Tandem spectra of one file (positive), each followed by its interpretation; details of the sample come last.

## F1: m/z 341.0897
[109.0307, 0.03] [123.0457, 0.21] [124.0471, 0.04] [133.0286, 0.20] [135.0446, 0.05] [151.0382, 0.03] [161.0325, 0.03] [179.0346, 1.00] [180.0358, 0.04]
Likely Esculin, O=c1ccc2cc(OC3OC(CO)C(O)C(O)C3O)c(O)cc2o1 or a close isomer (C15H16O9, [M+H]+). Likely class: Coumarins and derivatives. Eluted at 2.9 min.
Ranked candidates for C15H16O9 [M+H]+: Esculin, O=c1ccc2cc(OC3OC(CO)C(O)C(O)C3O)c(O)cc2o1, p=0.76 | Daphnin, O=c1ccc2ccc(OC3OC(CO)C(O)C(O)C3O)c(O)c2o1, p=0.03 | something else, p=0.21
Fragment ions: 133.0286 C8H5O2+ | 135.0446 C8H7O2+ | 179.0346 C9H7O4+

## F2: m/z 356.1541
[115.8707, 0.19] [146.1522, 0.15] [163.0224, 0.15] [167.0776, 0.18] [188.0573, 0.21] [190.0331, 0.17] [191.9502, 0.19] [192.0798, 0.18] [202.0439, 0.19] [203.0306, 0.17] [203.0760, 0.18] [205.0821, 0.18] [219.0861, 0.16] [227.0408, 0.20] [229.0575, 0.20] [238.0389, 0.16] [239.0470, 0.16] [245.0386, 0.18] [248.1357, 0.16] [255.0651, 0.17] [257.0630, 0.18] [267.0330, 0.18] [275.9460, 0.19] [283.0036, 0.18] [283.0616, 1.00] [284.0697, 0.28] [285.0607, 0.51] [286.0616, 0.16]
Tentatively amodiaquine, CCN(CC)Cc1cc(Nc2ccnc3cc(Cl)ccc23)ccc1O (C20H22ClN3O, [M+H]+). Much of the strong signal is not assigned to this ion. Eluted at 3.0 min.

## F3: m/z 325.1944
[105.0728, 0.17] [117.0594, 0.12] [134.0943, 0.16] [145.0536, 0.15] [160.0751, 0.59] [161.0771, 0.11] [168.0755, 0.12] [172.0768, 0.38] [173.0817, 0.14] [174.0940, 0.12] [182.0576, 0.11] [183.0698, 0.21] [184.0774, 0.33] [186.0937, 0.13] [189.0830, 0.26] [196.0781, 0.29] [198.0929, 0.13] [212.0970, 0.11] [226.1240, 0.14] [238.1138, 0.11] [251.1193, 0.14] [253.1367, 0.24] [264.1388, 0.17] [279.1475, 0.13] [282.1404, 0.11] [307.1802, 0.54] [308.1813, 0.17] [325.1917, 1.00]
Best ion formula, uncertain: C20H25N2O2+. Eluted at 3.0 min.

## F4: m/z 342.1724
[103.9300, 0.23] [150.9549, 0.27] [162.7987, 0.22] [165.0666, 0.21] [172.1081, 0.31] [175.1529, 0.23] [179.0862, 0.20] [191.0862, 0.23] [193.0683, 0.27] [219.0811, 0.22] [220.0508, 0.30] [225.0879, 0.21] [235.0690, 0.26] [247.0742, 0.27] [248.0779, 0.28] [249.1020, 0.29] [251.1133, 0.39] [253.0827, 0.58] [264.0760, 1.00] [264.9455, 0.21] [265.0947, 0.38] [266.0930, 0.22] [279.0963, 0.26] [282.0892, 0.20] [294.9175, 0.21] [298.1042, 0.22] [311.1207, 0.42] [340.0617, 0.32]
Best ion formula, uncertain: C20H24NO4+. Much of the strong signal is not assigned to this ion. Eluted at 3.1 min.

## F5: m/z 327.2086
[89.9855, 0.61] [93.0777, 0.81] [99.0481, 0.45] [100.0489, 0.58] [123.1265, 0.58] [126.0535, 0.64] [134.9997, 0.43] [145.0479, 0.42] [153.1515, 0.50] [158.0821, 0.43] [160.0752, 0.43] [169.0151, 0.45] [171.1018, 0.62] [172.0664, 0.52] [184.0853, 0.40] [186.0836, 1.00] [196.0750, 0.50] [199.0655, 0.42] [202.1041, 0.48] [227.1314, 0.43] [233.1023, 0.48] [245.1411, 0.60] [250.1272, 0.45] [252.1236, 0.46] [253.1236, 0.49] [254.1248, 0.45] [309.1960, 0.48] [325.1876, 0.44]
Ion formula C20H27N2O2+; adduct and structure open. This scan alone may not settle the call. Much of the strong signal is not assigned to this ion. Eluted at 3.2 min.

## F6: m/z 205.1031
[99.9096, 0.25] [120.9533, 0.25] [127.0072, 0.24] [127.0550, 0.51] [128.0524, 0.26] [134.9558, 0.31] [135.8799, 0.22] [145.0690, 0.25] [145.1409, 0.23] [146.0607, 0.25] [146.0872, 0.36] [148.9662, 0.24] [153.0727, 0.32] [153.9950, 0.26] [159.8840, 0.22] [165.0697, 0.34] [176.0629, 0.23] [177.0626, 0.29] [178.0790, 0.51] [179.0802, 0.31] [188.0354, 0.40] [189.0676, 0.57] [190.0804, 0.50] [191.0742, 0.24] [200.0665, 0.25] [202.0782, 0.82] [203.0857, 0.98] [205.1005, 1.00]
Best ion formula, uncertain: C16H13+. This scan alone may not settle the call. Much of the strong signal is not assigned to this ion. Eluted at 3.4 min.

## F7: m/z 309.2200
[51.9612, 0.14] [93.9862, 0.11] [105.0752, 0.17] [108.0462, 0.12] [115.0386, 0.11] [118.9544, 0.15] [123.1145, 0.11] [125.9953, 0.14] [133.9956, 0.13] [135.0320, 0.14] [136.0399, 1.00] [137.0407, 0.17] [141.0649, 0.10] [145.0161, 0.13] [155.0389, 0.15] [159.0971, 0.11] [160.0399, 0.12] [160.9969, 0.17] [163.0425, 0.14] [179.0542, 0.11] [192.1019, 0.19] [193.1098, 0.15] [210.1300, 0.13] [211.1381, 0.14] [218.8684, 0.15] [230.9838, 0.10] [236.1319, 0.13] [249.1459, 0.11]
Tentatively Oxybuprocaine, CCCCOc1cc(C(=O)OCCN(CC)CC)ccc1N (C17H28N2O3, [M+H]+). Much of the strong signal is not assigned to this ion. Eluted at 3.9 min.

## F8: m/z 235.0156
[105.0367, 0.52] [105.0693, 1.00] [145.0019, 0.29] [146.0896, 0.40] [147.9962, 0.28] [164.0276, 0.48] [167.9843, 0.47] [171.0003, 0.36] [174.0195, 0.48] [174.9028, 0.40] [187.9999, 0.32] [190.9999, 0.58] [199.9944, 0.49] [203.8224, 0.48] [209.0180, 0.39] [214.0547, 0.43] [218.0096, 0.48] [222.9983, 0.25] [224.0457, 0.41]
Ion formula C8H6F3N2OS+; adduct and structure open. This scan alone may not settle the call. Much of the strong signal is not assigned to this ion. Eluted at 4.2 min.

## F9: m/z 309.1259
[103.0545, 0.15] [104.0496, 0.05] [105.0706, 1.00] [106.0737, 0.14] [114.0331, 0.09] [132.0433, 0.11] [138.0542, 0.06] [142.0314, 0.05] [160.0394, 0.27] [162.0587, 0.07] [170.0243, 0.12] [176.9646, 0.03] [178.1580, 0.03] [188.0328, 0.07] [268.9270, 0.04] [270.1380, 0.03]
Ion C18H17N2O3+, likely [M+H]+ of C18H16N2O3; structure open. Eluted at 4.5 min.
Ranked candidates for C18H16N2O3 [M+H]+: CC(NC(=O)C(C#N)=Cc1ccc(O)c(O)c1)c1ccccc1, p=0.44 | N#CC(=Cc1ccc(O)c(O)c1)C(=O)NCCc1ccccc1, p=0.18 | something else, p=0.38
Fragment ions: 103.0545 C8H7+ | 104.0496 C7H6N+ | 105.0706 C8H9+ | 132.0433 C8H6NO+ | 138.0542 C7H8NO2+ | 160.0394 C9H6NO2+ | 188.0328 C10H6NO3+

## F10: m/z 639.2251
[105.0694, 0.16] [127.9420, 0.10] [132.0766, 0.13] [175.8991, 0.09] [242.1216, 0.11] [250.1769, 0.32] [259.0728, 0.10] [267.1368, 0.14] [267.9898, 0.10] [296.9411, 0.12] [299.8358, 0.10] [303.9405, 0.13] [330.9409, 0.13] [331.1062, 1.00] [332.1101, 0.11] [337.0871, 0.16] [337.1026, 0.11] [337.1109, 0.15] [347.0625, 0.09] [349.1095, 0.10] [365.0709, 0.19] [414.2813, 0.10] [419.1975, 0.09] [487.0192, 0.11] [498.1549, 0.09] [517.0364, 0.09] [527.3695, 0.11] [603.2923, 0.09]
Ion C36H32N4NaO6+, likely [2M+Na]+ of C18H16N2O3; structure open. This ion alone may not settle the call. Eluted at 4.5 min.
Fragment ions: 105.0694 C8H9+

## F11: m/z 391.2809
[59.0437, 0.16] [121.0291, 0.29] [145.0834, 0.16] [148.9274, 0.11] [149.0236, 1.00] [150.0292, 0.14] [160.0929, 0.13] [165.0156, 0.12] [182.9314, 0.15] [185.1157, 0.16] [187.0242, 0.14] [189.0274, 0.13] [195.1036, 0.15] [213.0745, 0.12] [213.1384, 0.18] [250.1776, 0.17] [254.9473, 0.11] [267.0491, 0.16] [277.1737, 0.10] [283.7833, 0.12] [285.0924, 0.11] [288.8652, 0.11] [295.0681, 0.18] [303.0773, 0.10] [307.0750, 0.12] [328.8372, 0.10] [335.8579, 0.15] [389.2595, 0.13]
Best ion formula, uncertain: C24H39O4+. This scan alone may not settle the call. Much of the strong signal is not assigned to this ion. Eluted at 4.8 min.

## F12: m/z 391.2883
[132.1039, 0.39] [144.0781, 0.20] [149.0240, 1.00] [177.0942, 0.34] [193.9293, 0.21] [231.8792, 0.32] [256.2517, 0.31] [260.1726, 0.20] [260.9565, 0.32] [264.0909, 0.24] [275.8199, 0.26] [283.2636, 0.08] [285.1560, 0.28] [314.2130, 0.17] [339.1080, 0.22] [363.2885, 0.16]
Best ion formula, uncertain: C24H39O4+. This scan alone may not settle the call. Much of the strong signal is not assigned to this ion. Eluted at 5.6 min.

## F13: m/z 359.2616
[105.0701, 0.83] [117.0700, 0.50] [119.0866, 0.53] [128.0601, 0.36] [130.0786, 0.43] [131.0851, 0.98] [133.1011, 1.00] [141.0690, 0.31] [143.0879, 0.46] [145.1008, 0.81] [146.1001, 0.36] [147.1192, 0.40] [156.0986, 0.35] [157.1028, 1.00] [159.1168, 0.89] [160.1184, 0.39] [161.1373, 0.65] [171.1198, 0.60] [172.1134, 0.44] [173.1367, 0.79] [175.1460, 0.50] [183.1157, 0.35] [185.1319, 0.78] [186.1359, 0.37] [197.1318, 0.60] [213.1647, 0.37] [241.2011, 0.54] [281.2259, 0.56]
Best ion formula, uncertain: C23H35O3+. Eluted at 6.7 min.
Fragment ions: 105.0701 C8H9+ | 117.0700 C9H9+ | 119.0866 C9H11+ | 131.0851 C10H11+ | 133.1011 C10H13+ | 141.0690 C11H9+ | 145.1008 C11H13+ | 159.1168 C12H15+ | 175.1460 C13H19+ | 183.1157 C14H15+ | 185.1319 C14H17+ | 197.1318 C15H17+ | 213.1647 C16H21+ | 281.2259 C21H29+

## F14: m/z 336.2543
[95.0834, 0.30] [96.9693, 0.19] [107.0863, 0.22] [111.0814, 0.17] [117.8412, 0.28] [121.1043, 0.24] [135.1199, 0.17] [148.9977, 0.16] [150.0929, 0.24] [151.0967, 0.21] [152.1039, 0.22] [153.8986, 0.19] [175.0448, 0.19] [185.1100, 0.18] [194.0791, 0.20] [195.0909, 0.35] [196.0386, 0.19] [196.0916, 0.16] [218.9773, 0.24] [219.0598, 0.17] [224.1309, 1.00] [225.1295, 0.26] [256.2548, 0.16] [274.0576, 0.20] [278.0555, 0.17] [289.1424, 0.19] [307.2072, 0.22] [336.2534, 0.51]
Best ion formula, uncertain: C20H34NO3+. Much of the strong signal is not assigned to this ion. Eluted at 6.9 min.

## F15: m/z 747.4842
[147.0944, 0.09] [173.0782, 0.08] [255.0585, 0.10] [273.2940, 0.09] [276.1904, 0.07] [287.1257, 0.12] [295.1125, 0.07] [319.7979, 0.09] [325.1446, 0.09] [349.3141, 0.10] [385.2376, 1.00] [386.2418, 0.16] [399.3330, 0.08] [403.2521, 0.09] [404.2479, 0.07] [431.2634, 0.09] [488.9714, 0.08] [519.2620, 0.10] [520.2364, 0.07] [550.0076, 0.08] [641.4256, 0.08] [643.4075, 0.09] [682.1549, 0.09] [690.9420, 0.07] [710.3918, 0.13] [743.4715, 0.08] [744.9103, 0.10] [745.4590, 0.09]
Best ion formula, uncertain: C44H68NaO8+. This ion alone may not settle the call. Eluted at 7.5 min.
Fragment ions: 173.0782 C6H14NaO4+ | 325.1446 C20H21O4+ | 641.4256 C42H57O5+

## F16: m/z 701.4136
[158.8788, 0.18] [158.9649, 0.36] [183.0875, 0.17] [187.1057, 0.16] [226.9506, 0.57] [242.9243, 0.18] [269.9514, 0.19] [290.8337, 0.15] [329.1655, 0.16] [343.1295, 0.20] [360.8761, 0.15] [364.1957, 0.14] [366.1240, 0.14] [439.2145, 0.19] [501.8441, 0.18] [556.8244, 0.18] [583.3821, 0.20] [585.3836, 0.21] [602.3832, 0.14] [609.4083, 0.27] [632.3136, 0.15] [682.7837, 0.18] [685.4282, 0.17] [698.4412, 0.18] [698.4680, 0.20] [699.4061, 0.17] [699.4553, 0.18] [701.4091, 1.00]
Best ion formula, uncertain: C42H63KO4P+. This ion alone may not settle the call. Much of the strong signal is not assigned to this ion. Eluted at 9.1 min.

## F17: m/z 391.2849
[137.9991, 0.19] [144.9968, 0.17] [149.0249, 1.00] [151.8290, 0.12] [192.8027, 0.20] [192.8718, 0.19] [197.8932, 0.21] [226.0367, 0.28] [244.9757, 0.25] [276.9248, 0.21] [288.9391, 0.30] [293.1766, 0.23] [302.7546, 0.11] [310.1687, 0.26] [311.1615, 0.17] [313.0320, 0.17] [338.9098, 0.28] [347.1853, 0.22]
Best ion formula, uncertain: C24H39O4+. Much of the strong signal is not assigned to this ion. Eluted at 9.8 min.

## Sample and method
Instrument: maXis
Sample: run type: standard; dose: 10 µM; extract: methanol
Title: NIH Pharmacologically Active Library
Repository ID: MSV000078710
